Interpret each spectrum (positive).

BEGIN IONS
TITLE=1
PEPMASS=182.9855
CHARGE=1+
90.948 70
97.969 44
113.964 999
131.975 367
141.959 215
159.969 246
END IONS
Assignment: Reads as inorganic or metal-containing ion. Confidence 0.80. RT 1.8 min.

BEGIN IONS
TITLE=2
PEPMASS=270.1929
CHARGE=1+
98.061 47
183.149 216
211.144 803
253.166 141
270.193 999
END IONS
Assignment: Precursor loses NH3 to 253.166. [M+H]+ of C12H23N5O2; a weak lead is cyclo(L-Leu-Arg), CC(C)CC1NC(=O)C(CCCNC(=N)N)NC1=O or something close to it. Likely class: Carboxylic acids and derivatives. Confidence 0.51. RT 2.1 min.
Ranked candidates for C12H23N5O2 [M+H]+: 0.36 cyclo(L-Leu-Arg), CC(C)CC1NC(=O)C(CCCNC(=N)N)NC1=O | 0.08 CCC(C)C1NC(=O)C(CCCNC(=N)N)NC1=O (in silico) | 0.56 other

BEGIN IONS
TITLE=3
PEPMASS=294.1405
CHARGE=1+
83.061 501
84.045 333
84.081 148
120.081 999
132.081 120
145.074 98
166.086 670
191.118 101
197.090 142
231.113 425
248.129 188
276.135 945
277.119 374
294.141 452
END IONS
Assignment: Small ions: 84.081 C5H10N+, 84.045 C4H6NO+, 83.061 C4H7N2+. No confident formula. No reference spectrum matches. RT 2.0 min.

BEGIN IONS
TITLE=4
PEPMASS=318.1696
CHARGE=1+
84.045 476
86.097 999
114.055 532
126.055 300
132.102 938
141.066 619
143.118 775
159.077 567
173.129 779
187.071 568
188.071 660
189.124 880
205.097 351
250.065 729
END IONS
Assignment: Small ions: 141.066 C6H9N2O2+, 126.055 C6H8NO2+, 114.055 C5H8NO2+, 86.097 C5H12N+, 84.045 C4H6NO+. No confident formula. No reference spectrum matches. RT 2.0 min.

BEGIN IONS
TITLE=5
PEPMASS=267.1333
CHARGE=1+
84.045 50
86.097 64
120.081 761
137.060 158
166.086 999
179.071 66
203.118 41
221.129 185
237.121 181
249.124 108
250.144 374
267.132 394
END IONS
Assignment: Precursor loses CH2O2 to 221.129. Likely H-Thr-Phe-OH, CC(O)C(N)C(=O)NC(Cc1ccccc1)C(=O)O or a close isomer (C13H18N2O4, [M+H]+). Likely class: Carboxylic acids and derivatives. Confidence 0.82. RT 2.1 min.
Ranked candidates for C13H18N2O4 [M+H]+: 0.82 H-Thr-Phe-OH, CC(O)C(N)C(=O)NC(Cc1ccccc1)C(=O)O | 0.18 other

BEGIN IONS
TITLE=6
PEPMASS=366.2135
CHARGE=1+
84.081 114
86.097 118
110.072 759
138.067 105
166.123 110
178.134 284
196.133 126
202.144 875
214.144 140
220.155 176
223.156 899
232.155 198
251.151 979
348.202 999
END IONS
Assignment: Precursor loses C6H10O4 to 220.155. Small ions: 166.123 C10H16NO+, 86.097 C5H12N+, 84.081 C5H10N+. No confident formula. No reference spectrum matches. RT 1.8 min.

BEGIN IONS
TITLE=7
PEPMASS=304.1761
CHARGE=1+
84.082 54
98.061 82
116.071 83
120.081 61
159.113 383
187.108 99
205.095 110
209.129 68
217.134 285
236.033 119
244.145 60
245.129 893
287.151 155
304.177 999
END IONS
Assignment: Precursor loses NH3 to 287.151. [M+H]+ of C15H21N5O2; a weak lead is N=C(N)NCCCC1NC(=O)C(Cc2ccccc2)NC1=O or something close to it. This scan alone may not settle the call. Confidence 0.59. RT 2.0 min.
Ranked candidates for C15H21N5O2 [M+H]+: 0.59 N=C(N)NCCCC1NC(=O)C(Cc2ccccc2)NC1=O | 0.41 other

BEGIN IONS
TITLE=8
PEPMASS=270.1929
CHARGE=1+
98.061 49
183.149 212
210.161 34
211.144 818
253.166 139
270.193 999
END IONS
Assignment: Precursor loses NH3 to 253.166. [M+H]+ of C12H23N5O2; a weak lead is cyclo(L-Leu-Arg), CC(C)CC1NC(=O)C(CCCNC(=N)N)NC1=O or something close to it. Likely class: Carboxylic acids and derivatives. Confidence 0.51. RT 1.9 min.
Ranked candidates for C12H23N5O2 [M+H]+: 0.42 cyclo(L-Leu-Arg), CC(C)CC1NC(=O)C(CCCNC(=N)N)NC1=O | 0.08 CCC(C)C1NC(=O)C(CCCNC(=N)N)NC1=O (in silico) | 0.50 other

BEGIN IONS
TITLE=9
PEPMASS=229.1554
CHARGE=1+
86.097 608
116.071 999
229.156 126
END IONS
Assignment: [M+H]+ of C11H20N2O3; a weak lead is H-Ile-Pro-OH, CCC(C)C(N)C(=O)N1CCCC1C(=O)O or something close to it. Likely class: Carboxylic acids and derivatives. Confidence 0.53. RT 1.9 min.
Ranked candidates for C11H20N2O3 [M+H]+: 0.35 H-Ile-Pro-OH, CCC(C)C(N)C(=O)N1CCCC1C(=O)O | 0.14 Leucylproline, CC(C)CC(N)C(=O)N1CCCC1C(=O)O | 0.51 other

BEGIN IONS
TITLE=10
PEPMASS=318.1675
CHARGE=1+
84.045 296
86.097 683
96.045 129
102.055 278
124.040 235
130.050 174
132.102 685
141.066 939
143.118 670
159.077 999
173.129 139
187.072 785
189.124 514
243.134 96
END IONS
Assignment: [M+H]+ of C13H23N3O6; a weak lead is Gly-Glu-Leu, CC(C)CC(NC(=O)C(CCC(=O)O)NC(=O)CN)C(=O)O or something close to it. Likely class: Carboxylic acids and derivatives. Confidence 0.51. RT 1.8 min.
Ranked candidates for C13H23N3O6 [M+H]+: 0.33 Gly-Glu-Leu, CC(C)CC(NC(=O)C(CCC(=O)O)NC(=O)CN)C(=O)O | 0.09 Gly-Glu-Ile, CCC(C)C(NC(=O)C(CCC(=O)O)NC(=O)CN)C(=O)O | 0.58 other

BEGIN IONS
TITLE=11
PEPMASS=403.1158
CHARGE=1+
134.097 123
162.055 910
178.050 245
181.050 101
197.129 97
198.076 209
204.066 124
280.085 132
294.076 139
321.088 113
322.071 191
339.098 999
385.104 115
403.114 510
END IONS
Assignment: Likely formula C19H18N2O8 ([M+H]+, ion C19H19N2O8+). Confidence 0.75. RT 2.2 min.

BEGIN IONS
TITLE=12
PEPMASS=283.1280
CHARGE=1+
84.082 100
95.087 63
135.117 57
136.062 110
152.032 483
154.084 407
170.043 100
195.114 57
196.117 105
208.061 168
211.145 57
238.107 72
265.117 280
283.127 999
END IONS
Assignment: Precursor loses H2O to 265.117, CH3NO to 238.107. Best ion formula, uncertain: C11H20N2NaO5+. This scan alone may not settle the call. Confidence 0.57. RT 2.0 min.

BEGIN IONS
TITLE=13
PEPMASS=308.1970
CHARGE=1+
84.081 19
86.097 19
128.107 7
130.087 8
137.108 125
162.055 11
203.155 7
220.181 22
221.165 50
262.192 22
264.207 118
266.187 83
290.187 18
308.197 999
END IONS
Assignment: Precursor loses H2O to 290.187, C2H2O to 266.187, CO2 to 264.207, CH2O2 to 262.192. Likely formula C16H25N3O3 ([M+H]+, ion C16H26N3O3+). Likely class: Carboxylic acids and derivatives. This scan alone may not settle the call. Confidence 0.87. RT 2.2 min.
Ranked candidates for C16H25N3O3 [M+H]+: 0.13 CC(=O)NC(CCCCNCCCc1cccnc1)C(=O)O (in silico) | 0.03 CC(=O)NC(CCCCN=c1cc(C)n(C)c(C)c1)C(=O)O (in silico) | 0.84 other

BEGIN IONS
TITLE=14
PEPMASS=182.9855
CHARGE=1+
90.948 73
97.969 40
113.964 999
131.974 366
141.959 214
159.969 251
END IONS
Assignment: Reads as inorganic or metal-containing ion. Confidence 0.80. RT 2.1 min.

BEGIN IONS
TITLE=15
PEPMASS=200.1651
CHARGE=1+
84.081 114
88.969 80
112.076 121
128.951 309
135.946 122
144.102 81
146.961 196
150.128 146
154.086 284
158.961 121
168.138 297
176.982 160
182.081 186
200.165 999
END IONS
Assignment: Precursor loses CH4O to 168.138, C4H8 to 144.102. The ion is C11H22NO2+. This scan alone may not settle the call. RT 2.1 min.

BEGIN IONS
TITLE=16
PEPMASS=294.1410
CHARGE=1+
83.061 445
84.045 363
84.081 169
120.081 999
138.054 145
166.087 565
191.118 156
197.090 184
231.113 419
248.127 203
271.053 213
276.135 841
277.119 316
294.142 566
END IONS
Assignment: Likely formula C12H21N3O4 ([M+Na]+, ion C12H21N3NaO4+). This scan alone may not settle the call. Confidence 0.76. RT 1.8 min.
Ranked candidates for C12H21N3O4 [M+Na]+: 0.38 Gly-Val-Pro, CC(C)C(NC(=O)CN)C(=O)N1CCCC1C(=O)O | 0.62 other

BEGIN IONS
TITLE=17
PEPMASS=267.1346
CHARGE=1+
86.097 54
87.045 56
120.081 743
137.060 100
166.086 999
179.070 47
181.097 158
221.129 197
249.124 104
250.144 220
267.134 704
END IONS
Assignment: Precursor loses H2O to 249.124, CH2O2 to 221.129. Likely H-Thr-Phe-OH, CC(O)C(N)C(=O)NC(Cc1ccccc1)C(=O)O or a close isomer (C13H18N2O4, [M+H]+). Likely class: Carboxylic acids and derivatives. Confidence 0.82. RT 2.0 min.
Ranked candidates for C13H18N2O4 [M+H]+: 0.82 H-Thr-Phe-OH, CC(O)C(N)C(=O)NC(Cc1ccccc1)C(=O)O | 0.18 other

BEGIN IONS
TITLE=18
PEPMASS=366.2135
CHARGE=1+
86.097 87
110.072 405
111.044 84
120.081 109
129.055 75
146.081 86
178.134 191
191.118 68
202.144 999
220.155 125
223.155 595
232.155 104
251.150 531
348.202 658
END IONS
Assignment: Precursor loses C6H10O4 to 220.155. Small ions: 146.081 C6H12NO3+, 120.081 C8H10N+, 111.044 C6H7O2+, 86.097 C5H12N+. Candidate ion formulas, none certain: C16H32NO8+ (84% of fragment height). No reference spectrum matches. RT 2.0 min.

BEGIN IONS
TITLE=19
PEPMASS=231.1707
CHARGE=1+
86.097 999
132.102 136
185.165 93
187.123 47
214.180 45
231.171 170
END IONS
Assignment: [M+H]+ of C11H22N2O3; a weak lead is H-Ile-Val-OH, CCC(C)C(N)C(=O)NC(C(=O)O)C(C)C or something close to it. Likely class: Carboxylic acids and derivatives. Confidence 0.50. RT 1.9 min.
Ranked candidates for C11H22N2O3 [M+H]+: 0.50 H-Ile-Val-OH, CCC(C)C(N)C(=O)NC(C(=O)O)C(C)C | 0.06 Leucylvaline, CC(C)CC(N)C(=O)NC(C(=O)O)C(C)C | 0.44 other

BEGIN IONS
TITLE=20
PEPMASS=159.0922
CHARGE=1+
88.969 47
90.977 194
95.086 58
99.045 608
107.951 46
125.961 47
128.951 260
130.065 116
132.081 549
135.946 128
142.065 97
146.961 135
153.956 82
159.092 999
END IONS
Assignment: Precursor loses NH3 to 142.065, HCN to 132.081. The ion is C10H11N2+. RT 2.0 min.

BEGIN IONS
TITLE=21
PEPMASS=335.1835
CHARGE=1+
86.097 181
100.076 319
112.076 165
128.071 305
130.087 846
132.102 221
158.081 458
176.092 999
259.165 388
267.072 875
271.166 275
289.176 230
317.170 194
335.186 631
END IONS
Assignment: Small ions: 130.087 C6H12NO2+, 128.071 C6H10NO2+, 112.076 C6H10NO+, 100.076 C5H10NO+, 86.097 C5H12N+. No confident formula. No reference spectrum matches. RT 1.9 min.

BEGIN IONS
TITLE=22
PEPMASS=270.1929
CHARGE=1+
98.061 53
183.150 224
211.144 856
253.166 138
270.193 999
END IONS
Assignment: Precursor loses NH3 to 253.166. [M+H]+ of C12H23N5O2; a weak lead is cyclo(L-Leu-Arg), CC(C)CC1NC(=O)C(CCCNC(=N)N)NC1=O or something close to it. Likely class: Carboxylic acids and derivatives. Confidence 0.51. RT 1.9 min.
Ranked candidates for C12H23N5O2 [M+H]+: 0.36 cyclo(L-Leu-Arg), CC(C)CC1NC(=O)C(CCCNC(=N)N)NC1=O | 0.08 CCC(C)C1NC(=O)C(CCCNC(=N)N)NC1=O (in silico) | 0.56 other

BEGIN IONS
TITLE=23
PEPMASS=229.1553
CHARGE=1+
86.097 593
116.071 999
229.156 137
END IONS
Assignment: [M+H]+ of C11H20N2O3; a weak lead is H-Ile-Pro-OH, CCC(C)C(N)C(=O)N1CCCC1C(=O)O or something close to it. Likely class: Carboxylic acids and derivatives. Confidence 0.53. RT 2.0 min.
Ranked candidates for C11H20N2O3 [M+H]+: 0.35 H-Ile-Pro-OH, CCC(C)C(N)C(=O)N1CCCC1C(=O)O | 0.14 Leucylproline, CC(C)CC(N)C(=O)N1CCCC1C(=O)O | 0.51 other

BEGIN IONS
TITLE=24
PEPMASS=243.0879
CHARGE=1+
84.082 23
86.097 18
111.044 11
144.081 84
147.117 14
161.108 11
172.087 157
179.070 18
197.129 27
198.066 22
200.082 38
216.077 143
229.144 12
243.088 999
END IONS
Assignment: Precursor loses HCN to 216.077, HNCO to 200.082, CH3NO to 198.066. Tentatively lumichrome, Cc1cc2nc3[nH]c(=O)[nH]c(=O)c3nc2cc1C (C12H10N4O2, [M+H]+). Confidence 0.57. RT 1.9 min.
Ranked candidates for C12H10N4O2 [M+H]+: 0.57 lumichrome, Cc1cc2nc3[nH]c(=O)[nH]c(=O)c3nc2cc1C | 0.06 8,9-dimethyl-1H-pyrimido[5,4-c]cinnoline-2,4-dione, Cc1cc2nnc3c(=O)[nH]c(=O)[nH]c3c2cc1C | 0.05 Cc1cc2nc3[nH]c(=O)c(=O)[nH]c3nc2cc1C | 0.32 other

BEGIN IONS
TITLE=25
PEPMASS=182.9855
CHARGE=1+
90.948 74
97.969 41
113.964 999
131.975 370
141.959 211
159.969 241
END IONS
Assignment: Reads as inorganic or metal-containing ion. Confidence 0.80. RT 1.9 min.

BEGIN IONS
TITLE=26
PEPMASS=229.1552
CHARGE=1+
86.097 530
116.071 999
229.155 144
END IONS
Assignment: [M+H]+ of C11H20N2O3; a weak lead is H-Ile-Pro-OH, CCC(C)C(N)C(=O)N1CCCC1C(=O)O or something close to it. Likely class: Carboxylic acids and derivatives. Confidence 0.64. RT 2.1 min.
Ranked candidates for C11H20N2O3 [M+H]+: 0.35 H-Ile-Pro-OH, CCC(C)C(N)C(=O)N1CCCC1C(=O)O | 0.15 Leucylproline, CC(C)CC(N)C(=O)N1CCCC1C(=O)O | 0.50 other

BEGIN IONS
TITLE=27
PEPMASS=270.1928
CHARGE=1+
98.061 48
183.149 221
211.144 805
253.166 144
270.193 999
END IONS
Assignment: Precursor loses NH3 to 253.166. [M+H]+ of C12H23N5O2; a weak lead is cyclo(L-Leu-Arg), CC(C)CC1NC(=O)C(CCCNC(=N)N)NC1=O or something close to it. Likely class: Carboxylic acids and derivatives. Confidence 0.51. RT 2.0 min.
Ranked candidates for C12H23N5O2 [M+H]+: 0.36 cyclo(L-Leu-Arg), CC(C)CC1NC(=O)C(CCCNC(=N)N)NC1=O | 0.08 CCC(C)C1NC(=O)C(CCCNC(=N)N)NC1=O (in silico) | 0.56 other

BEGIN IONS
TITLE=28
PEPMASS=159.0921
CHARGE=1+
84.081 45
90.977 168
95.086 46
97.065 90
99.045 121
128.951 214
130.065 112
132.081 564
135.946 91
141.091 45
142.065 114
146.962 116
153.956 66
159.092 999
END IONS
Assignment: Precursor loses NH3 to 142.065, HCN to 132.081. The ion is C10H11N2+. RT 2.1 min.

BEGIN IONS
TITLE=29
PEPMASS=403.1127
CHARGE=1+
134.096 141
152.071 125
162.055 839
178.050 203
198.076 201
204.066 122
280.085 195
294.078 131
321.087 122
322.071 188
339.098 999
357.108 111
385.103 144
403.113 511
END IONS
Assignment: Precursor loses H2O to 385.103, CH2O2 to 357.108, CH2O2 + H2O to 339.098. Likely formula C19H18N2O8 ([M+H]+, ion C19H19N2O8+). Likely class: Carboxylic acids and derivatives. Confidence 0.75. RT 2.1 min.

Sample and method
Organism or sample type: Mus musculus
Acquired on: Q Exactive
Study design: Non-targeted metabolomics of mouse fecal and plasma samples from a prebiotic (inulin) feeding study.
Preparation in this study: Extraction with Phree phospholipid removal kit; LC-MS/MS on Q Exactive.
Extract: Phree phospholipid removal kit
Material: feces
Treatment: inulin prebiotic
Dataset: Plasma and Fecal Samples
Keywords: metabolomics, plasma
